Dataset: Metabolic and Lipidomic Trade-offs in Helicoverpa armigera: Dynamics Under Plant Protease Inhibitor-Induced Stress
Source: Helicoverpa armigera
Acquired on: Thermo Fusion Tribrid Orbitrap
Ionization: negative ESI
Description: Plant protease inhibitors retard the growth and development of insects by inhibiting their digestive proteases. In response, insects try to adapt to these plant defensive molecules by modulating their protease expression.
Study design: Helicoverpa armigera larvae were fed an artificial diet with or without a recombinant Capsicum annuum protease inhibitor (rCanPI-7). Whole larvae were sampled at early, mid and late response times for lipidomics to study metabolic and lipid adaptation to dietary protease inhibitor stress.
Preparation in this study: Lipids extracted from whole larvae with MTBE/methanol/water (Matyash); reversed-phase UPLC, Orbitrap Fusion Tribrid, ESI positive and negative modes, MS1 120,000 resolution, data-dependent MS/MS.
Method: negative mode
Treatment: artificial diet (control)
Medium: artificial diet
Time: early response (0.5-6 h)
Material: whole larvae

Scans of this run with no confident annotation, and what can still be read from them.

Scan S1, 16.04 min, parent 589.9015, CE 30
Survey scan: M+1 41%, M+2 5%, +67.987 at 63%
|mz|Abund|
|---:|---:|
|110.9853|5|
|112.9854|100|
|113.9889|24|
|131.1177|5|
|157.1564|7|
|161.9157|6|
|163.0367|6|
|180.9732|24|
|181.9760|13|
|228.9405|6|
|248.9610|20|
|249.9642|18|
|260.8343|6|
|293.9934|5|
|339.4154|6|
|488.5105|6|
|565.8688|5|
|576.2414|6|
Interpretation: Likely inorganic or metal-containing ion.

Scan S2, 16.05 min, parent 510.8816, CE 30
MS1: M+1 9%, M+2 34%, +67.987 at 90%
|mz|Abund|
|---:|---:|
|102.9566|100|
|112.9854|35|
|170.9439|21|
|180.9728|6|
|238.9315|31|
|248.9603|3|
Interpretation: Likely inorganic or metal-containing ion.

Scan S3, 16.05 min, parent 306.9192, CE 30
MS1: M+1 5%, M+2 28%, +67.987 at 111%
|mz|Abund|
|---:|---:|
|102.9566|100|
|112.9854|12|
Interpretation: Reads as salt cluster ion (C4H4O8ClNa4-).

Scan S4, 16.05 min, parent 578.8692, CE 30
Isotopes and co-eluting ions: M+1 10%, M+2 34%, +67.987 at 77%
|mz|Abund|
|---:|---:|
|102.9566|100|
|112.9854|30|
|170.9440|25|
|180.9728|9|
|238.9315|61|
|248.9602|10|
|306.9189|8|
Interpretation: Likely inorganic or metal-containing ion.

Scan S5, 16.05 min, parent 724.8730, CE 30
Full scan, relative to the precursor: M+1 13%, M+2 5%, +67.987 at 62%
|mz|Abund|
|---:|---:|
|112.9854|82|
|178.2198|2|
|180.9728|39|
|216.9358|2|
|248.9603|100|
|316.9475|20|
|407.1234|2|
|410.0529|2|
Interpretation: Reads as salt cluster ion (C11H7O18F6Na8-).

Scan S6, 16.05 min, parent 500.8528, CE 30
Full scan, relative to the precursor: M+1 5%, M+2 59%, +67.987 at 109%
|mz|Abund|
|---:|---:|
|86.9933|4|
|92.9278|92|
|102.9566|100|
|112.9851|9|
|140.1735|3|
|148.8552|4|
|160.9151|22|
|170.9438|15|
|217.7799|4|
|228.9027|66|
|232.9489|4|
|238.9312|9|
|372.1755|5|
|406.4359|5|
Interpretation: Likely inorganic or metal-containing ion.

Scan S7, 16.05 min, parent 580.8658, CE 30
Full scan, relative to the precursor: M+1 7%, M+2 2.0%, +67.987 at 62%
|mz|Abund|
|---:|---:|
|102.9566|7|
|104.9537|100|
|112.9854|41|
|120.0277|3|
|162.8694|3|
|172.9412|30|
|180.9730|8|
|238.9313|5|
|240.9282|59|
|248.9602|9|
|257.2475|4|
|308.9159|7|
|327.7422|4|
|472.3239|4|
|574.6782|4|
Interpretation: Likely inorganic or metal-containing ion.

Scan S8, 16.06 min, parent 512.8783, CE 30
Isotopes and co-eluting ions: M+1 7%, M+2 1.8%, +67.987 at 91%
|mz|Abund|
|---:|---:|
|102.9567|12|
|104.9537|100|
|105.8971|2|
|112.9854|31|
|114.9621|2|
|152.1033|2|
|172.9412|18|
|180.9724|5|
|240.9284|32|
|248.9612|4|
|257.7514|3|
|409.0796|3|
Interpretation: Likely inorganic or metal-containing ion.

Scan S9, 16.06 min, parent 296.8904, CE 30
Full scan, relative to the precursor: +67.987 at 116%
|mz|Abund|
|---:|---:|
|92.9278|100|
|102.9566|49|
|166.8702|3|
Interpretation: Reads as salt cluster ion (C3H3O6Cl2Na4-). This scan alone may not settle the call.

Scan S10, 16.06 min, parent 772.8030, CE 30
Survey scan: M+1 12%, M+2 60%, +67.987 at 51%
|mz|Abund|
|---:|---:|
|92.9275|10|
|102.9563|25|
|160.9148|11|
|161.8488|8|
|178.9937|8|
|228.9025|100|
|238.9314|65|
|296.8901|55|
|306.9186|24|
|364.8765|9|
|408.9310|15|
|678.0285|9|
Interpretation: Reads as salt cluster ion (C10H10O20Cl2Na11-).

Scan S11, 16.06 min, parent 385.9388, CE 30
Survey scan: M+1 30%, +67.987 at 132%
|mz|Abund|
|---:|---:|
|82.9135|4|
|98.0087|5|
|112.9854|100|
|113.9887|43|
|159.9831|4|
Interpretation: Likely inorganic or metal-containing ion. This scan alone may not settle the call.

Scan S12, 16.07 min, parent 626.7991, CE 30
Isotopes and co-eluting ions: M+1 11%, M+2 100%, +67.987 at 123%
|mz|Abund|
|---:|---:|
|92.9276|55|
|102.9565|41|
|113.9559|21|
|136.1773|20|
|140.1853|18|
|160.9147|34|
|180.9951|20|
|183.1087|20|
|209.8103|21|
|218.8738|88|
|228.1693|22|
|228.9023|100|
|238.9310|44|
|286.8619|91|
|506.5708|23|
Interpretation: Likely inorganic or metal-containing ion.

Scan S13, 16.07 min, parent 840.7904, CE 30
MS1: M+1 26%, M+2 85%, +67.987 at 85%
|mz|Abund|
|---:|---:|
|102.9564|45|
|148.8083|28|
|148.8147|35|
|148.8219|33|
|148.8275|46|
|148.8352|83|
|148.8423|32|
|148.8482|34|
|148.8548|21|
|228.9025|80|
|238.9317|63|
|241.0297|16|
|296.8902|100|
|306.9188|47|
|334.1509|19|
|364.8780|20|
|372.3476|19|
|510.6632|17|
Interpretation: Reads as salt cluster ion (C11H11O22Cl2Na12-).

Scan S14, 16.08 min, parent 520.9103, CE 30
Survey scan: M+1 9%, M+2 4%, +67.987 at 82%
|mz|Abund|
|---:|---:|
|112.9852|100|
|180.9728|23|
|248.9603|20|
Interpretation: Likely inorganic or metal-containing ion.

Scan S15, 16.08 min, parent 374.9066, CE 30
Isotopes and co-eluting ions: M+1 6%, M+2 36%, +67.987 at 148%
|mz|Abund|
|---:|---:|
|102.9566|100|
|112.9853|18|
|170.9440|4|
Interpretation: Reads as salt cluster ion (C5H5O10ClNa5-).
